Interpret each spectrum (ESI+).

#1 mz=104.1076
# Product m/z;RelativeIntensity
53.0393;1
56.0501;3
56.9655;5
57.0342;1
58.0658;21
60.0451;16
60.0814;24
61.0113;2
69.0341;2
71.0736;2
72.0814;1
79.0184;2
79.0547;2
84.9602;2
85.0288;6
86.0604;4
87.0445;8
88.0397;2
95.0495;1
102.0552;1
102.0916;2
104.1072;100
Best ion formula, uncertain: C5H14NO+. Confidence 0.83. Elutes at 116 s.
Annotated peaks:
- 53.0393 = C4H5+ (loss of CH9NO)
- 56.0501 = C3H6N+ (loss of C2H8O)
- 57.0342 = C3H5O+ (loss of C2H9N)
- 58.0658 = C3H8N+ (loss of C2H6O)
- 60.0451 = C2H6NO+ (loss of C3H8)
- 60.0814 = C3H10N+ (loss of C2H4O)
- 72.0814 = C4H10N+ (loss of CH4O)
- 104.1072 = C5H14NO+ precursor

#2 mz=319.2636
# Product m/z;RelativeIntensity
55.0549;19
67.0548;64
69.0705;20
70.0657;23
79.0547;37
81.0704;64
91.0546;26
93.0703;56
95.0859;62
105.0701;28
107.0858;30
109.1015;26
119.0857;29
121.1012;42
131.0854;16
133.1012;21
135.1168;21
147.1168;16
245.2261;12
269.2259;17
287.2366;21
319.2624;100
Small ions: 147.1168 C11H15+, 135.1168 C10H15+, 133.1012 C10H13+, 131.0854 C10H11+, 121.1012 C9H13+, 119.0857 C9H11+, 109.1015 C8H13+, 107.0858 C8H11+, 105.0701 C8H9+, 95.0859 C7H11+, 93.0703 C7H9+, 91.0546 C7H7+, 81.0704 C6H9+, 79.0547 C6H7+, 70.0657 C4H8N+, 69.0705 C5H9+, 67.0548 C5H7+, 55.0549 C4H7+. Possible markers: 91.0546 (benzyl or tropylium), 70.0657 (proline immonium). Elutes at 116 s.

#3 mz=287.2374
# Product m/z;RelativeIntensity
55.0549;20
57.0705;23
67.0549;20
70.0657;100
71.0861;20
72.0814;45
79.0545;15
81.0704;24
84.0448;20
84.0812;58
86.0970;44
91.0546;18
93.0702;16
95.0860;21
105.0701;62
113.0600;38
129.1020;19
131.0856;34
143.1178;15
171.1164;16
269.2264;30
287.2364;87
Losses from the precursor: H2O to 269.2264. Small ions: 171.1164 C13H15+, 131.0856 C10H11+, 105.0701 C8H9+, 95.0860 C7H11+, 93.0702 C7H9+, 91.0546 C7H7+, 86.0970 C5H12N+, 84.0812 C5H10N+, 84.0448 C4H6NO+, 81.0704 C6H9+, 79.0545 C6H7+, 72.0814 C4H10N+, 71.0861 C5H11+, 70.0657 C4H8N+, 67.0549 C5H7+, 57.0705 C4H9+, 55.0549 C4H7+. Possible markers: 91.0546 (benzyl or tropylium), 86.0970 (leucine or isoleucine immonium), 84.0812 (lysine or pipecolate immonium). Elutes at 116 s.

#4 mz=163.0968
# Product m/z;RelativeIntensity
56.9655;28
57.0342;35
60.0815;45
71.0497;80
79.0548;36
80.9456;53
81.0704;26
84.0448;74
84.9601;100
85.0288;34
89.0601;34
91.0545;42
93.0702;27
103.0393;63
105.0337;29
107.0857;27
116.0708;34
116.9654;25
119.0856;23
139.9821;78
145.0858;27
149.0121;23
Ion C7H15O4+, likely [M+H]+ of C7H14O4; structure open. Elutes at 116 s.

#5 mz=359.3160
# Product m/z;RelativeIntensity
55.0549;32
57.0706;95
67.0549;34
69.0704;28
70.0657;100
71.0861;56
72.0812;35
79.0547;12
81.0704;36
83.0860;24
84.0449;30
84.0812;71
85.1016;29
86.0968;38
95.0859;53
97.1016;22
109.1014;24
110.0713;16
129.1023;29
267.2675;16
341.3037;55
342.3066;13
Small ions: 110.0713 C5H8N3+, 109.1014 C8H13+, 97.1016 C7H13+, 95.0859 C7H11+, 86.0968 C5H12N+, 85.1016 C6H13+, 84.0812 C5H10N+, 84.0449 C4H6NO+, 83.0860 C6H11+, 81.0704 C6H9+, 79.0547 C6H7+, 72.0812 C4H10N+, 71.0861 C5H11+, 70.0657 C4H8N+, 69.0704 C5H9+, 67.0549 C5H7+, 57.0706 C4H9+, 55.0549 C4H7+. Possible markers: 110.0713 (histidine immonium), 86.0968 (leucine or isoleucine immonium), 84.0812 (lysine or pipecolate immonium). Elutes at 117 s.

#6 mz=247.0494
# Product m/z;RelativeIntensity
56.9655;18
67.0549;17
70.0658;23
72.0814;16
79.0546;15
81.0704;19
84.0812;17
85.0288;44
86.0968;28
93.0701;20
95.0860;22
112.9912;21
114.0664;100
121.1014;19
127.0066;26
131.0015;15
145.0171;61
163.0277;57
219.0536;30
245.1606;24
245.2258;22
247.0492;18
Likely calcium adduct ion: CaC8H15O6+. Confidence 0.62. Elutes at 117 s.

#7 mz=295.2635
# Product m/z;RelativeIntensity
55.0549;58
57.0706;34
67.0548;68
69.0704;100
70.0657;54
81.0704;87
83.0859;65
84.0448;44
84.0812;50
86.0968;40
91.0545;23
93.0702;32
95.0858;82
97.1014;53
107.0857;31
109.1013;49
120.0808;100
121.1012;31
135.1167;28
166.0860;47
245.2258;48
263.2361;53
Small ions: 135.1167 C10H15+, 121.1012 C9H13+, 109.1013 C8H13+, 107.0857 C8H11+, 97.1014 C7H13+, 95.0858 C7H11+, 93.0702 C7H9+, 91.0545 C7H7+, 86.0968 C5H12N+, 84.0812 C5H10N+, 84.0448 C4H6NO+, 83.0859 C6H11+, 81.0704 C6H9+, 70.0657 C4H8N+, 69.0704 C5H9+, 67.0548 C5H7+, 57.0706 C4H9+, 55.0549 C4H7+. Possible markers: 91.0545 (benzyl or tropylium), 86.0968 (leucine or isoleucine immonium), 84.0812 (lysine or pipecolate immonium). Elutes at 117 s.

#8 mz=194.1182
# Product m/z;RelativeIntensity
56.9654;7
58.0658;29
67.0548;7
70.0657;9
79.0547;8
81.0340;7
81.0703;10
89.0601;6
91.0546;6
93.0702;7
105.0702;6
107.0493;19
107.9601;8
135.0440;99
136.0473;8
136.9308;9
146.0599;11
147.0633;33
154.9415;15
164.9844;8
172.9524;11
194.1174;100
Ion C11H16NO2+, likely [M+H]+ of C11H15NO2; structure open. Confidence 0.77. Elutes at 118 s.
Annotated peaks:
- 58.0658 = C3H8N+
- 67.0548 = C5H7+
- 70.0657 = C4H8N+
- 79.0547 = C6H7+
- 81.0340 = C5H5O+
- 81.0703 = C6H9+
- 91.0546 = C7H7+
- 93.0702 = C7H9+
- 105.0702 = C8H9+ (loss of C3H7NO2)
- 107.0493 = C7H7O+ (loss of C4H9NO)
- 135.0440 = C8H7O2+ (loss of C3H9N)
- 146.0599 = C9H8NO+ (loss of C2H8O)
- 194.1174 = C11H16NO2+ precursor

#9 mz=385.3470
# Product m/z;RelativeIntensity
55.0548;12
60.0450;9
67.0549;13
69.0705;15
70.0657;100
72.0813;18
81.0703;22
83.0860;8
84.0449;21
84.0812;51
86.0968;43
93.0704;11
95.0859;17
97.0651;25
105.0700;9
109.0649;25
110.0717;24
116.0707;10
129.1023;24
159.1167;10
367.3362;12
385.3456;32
Losses from the precursor: H2O to 367.3362. Small ions: 159.1167 C12H15+, 116.0707 C5H10NO2+, 105.0700 C8H9+, 97.0651 C6H9O+, 95.0859 C7H11+, 93.0704 C7H9+, 86.0968 C5H12N+, 84.0812 C5H10N+, 84.0449 C4H6NO+, 83.0860 C6H11+, 81.0703 C6H9+, 72.0813 C4H10N+, 70.0657 C4H8N+, 69.0705 C5H9+, 67.0549 C5H7+, 60.0450 C2H6NO+, 55.0548 C4H7+. Possible markers: 86.0968 (leucine or isoleucine immonium), 84.0812 (lysine or pipecolate immonium), 84.0449 (glutamate or glutamine fragment). Elutes at 118 s.

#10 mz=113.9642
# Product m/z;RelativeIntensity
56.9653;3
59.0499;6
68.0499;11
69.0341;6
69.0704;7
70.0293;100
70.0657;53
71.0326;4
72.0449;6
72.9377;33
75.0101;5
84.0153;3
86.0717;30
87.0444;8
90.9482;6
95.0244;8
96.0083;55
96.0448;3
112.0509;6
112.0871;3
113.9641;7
Not annotated. Elutes at 118 s.

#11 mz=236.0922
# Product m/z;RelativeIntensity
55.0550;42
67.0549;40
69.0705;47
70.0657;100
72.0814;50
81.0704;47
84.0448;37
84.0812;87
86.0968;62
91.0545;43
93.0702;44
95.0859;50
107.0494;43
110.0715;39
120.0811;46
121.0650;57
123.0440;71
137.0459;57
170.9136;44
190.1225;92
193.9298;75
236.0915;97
Losses from the precursor: C5H7NO3 to 107.0494. Small ions: 120.0811 C8H10N+, 110.0715 C5H8N3+, 107.0494 C7H7O+, 95.0859 C7H11+, 93.0702 C7H9+, 91.0545 C7H7+, 84.0812 C5H10N+, 84.0448 C4H6NO+, 81.0704 C6H9+, 72.0814 C4H10N+, 70.0657 C4H8N+, 69.0705 C5H9+, 67.0549 C5H7+, 55.0550 C4H7+. Possible markers: 120.0811 (phenylalanine immonium), 110.0715 (histidine immonium), 91.0545 (benzyl or tropylium). Elutes at 120 s.

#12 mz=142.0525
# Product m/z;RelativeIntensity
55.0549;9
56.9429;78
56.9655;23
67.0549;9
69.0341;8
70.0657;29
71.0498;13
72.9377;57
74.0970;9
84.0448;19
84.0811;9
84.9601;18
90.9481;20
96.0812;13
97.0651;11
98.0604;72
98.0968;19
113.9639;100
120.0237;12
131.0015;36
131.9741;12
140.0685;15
Ion C6H8NO3+, likely [M+H]+ of C6H7NO3; structure open. Much of the strong signal is not assigned to this ion. Elutes at 120 s.

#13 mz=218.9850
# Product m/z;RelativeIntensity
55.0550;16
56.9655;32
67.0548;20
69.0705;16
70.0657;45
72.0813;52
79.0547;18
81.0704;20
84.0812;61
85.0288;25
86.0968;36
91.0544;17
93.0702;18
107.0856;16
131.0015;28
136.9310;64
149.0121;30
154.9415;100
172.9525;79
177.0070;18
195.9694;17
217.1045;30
Reads as inorganic or metal-containing ion. A better scan would help confirm this. Confidence 0.78. Elutes at 121 s.

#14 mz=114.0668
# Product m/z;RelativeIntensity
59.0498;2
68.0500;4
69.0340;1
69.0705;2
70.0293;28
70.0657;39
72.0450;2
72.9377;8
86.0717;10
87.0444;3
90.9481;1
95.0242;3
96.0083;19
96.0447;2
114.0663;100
Best ion formula, uncertain: C4H8N3O+. Elutes at 122 s.

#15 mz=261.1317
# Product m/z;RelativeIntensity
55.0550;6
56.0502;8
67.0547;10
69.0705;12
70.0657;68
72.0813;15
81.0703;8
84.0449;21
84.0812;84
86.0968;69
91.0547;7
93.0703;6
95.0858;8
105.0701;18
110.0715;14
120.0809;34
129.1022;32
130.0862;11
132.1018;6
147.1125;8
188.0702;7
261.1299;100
Small ions: 120.0809 C8H10N+, 110.0715 C5H8N3+, 105.0701 C8H9+, 95.0858 C7H11+, 93.0703 C7H9+, 91.0547 C7H7+, 86.0968 C5H12N+, 84.0812 C5H10N+, 84.0449 C4H6NO+, 81.0703 C6H9+, 72.0813 C4H10N+, 70.0657 C4H8N+, 69.0705 C5H9+, 67.0547 C5H7+, 56.0502 C3H6N+, 55.0550 C4H7+. Possible markers: 120.0809 (phenylalanine immonium), 110.0715 (histidine immonium), 86.0968 (leucine or isoleucine immonium). Elutes at 123 s.

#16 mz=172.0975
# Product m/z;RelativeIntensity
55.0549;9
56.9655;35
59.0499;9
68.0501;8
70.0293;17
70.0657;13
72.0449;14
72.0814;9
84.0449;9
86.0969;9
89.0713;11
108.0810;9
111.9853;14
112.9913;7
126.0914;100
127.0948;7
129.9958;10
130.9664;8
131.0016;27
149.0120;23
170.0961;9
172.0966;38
Ion C8H14NO3+, likely [M+H]+ of C8H13NO3; structure open. Confidence 0.74. Elutes at 123 s.
Annotated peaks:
- 55.0549 = C4H7+
- 59.0499 = C3H7O+
- 68.0501 = C4H6N+
- 70.0293 = C3H4NO+
- 70.0657 = C4H8N+
- 72.0449 = C3H6NO+
- 72.0814 = C4H10N+
- 84.0449 = C4H6NO+ (loss of C4H8O2)
- 86.0969 = C5H12N+ (loss of C3H2O3)
- 108.0810 = C7H10N+ (loss of CH2O2 + H2O)
- 126.0914 = C7H12NO+ (loss of CH2O2)
- 172.0966 = C8H14NO3+ precursor

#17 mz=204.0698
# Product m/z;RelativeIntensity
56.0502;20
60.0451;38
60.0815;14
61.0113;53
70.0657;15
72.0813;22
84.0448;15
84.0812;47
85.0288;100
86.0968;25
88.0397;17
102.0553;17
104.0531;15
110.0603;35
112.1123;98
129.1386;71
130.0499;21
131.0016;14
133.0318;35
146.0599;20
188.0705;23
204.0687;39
Small ions: 130.0499 C5H8NO3+, 112.1123 C7H14N+, 110.0603 C6H8NO+, 102.0553 C4H8NO2+, 88.0397 C3H6NO2+, 86.0968 C5H12N+, 85.0288 C4H5O2+, 84.0812 C5H10N+, 84.0448 C4H6NO+, 72.0813 C4H10N+, 70.0657 C4H8N+, 60.0815 C3H10N+, 60.0451 C2H6NO+, 56.0502 C3H6N+. Possible markers: 86.0968 (leucine or isoleucine immonium), 85.0288 (the acylcarnitine marker), 84.0812 (lysine or pipecolate immonium). Elutes at 124 s.

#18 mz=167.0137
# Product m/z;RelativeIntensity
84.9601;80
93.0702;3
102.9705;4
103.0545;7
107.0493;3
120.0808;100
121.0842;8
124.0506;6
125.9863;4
Likely calcium adduct ion: CaC5H7N2O2+. A better scan would help confirm this. Confidence 0.76. Elutes at 128 s.

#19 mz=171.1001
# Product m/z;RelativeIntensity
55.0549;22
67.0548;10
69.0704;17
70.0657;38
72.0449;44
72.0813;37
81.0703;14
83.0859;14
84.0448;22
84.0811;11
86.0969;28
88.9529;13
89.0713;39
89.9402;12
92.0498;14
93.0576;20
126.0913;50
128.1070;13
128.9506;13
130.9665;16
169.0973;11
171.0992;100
Small ions: 83.0859 C6H11+, 81.0703 C6H9+, 69.0704 C5H9+, 67.0548 C5H7+. Elutes at 132 s.

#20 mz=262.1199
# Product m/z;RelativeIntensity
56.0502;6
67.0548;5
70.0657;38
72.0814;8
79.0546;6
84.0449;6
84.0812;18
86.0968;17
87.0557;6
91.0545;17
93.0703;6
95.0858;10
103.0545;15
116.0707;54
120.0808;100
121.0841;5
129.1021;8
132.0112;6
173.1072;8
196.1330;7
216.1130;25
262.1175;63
Small ions: 173.1072 C11H13N2+, 120.0808 C8H10N+, 116.0707 C5H10NO2+, 103.0545 C8H7+, 95.0858 C7H11+, 93.0703 C7H9+, 91.0545 C7H7+, 87.0557 C3H7N2O+, 86.0968 C5H12N+, 84.0812 C5H10N+, 84.0449 C4H6NO+, 79.0546 C6H7+, 72.0814 C4H10N+, 70.0657 C4H8N+, 56.0502 C3H6N+. Possible markers: 120.0808 (phenylalanine immonium), 91.0545 (benzyl or tropylium), 86.0968 (leucine or isoleucine immonium). Tentative formulas, best first: C13H16N3O3+ 0.42. Elutes at 133 s.

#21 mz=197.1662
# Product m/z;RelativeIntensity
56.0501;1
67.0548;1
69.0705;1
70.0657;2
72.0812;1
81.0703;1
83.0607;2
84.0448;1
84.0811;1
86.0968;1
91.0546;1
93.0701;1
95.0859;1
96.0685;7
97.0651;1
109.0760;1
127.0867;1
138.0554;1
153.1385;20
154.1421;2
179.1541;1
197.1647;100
Best ion formula, uncertain: C11H21N2O+. This spectrum alone may not be enough to confirm it. Confidence 0.53. Elutes at 133 s.
Annotated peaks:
- 67.0548 = C5H7+
- 69.0705 = C5H9+
- 70.0657 = C4H8N+
- 72.0812 = C4H10N+
- 83.0607 = C4H7N2+
- 84.0811 = C5H10N+
- 86.0968 = C5H12N+
- 97.0651 = C6H9O+
- 109.0760 = C6H9N2+ (loss of C5H12O)
- 127.0867 = C6H11N2O+ (loss of C5H10)
- 153.1385 = C9H17N2+ (loss of C2H4O)
- 179.1541 = C11H19N2+ (loss of H2O)
- 197.1647 = C11H21N2O+ precursor

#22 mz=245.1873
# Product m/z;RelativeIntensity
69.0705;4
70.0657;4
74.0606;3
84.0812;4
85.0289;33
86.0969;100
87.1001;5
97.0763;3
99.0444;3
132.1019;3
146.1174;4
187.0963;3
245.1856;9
[M+H]+ of C12H24N2O3; a weak lead is Leucylleucine, CC(C)CC(N)C(=O)NC(CC(C)C)C(=O)O or something close to it. Confidence 0.54. Elutes at 135 s.
Annotated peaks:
- 85.0289 = C4H5O2+
- 86.0969 = C5H12N+
- 245.1856 = C12H25N2O3+ precursor
Structure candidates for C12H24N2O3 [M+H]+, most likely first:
- Leucylleucine, CC(C)CC(N)C(=O)NC(CC(C)C)C(=O)O 0.54
- H-Leu-Ile-OH, CCC(C)C(NC(=O)C(N)CC(C)C)C(=O)O 0.05
- H-Ile-Leu-OH, CCC(C)C(N)C(=O)NC(CC(C)C)C(=O)O 0.04
- Isoleucylisoleucine, CCC(C)C(N)C(=O)NC(C(=O)O)C(C)CC 0.03
- none of these 0.34

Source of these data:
Organism: Mus musculus
Instrument: Q Exactive Plus
Preparation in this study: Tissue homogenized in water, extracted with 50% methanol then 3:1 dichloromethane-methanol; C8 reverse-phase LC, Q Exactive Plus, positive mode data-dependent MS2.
Treatment: benznidazole
Intestine segment position: C
Time: 10 days of treatment
Health: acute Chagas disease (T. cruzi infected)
Material: large intestine tissue
Dataset: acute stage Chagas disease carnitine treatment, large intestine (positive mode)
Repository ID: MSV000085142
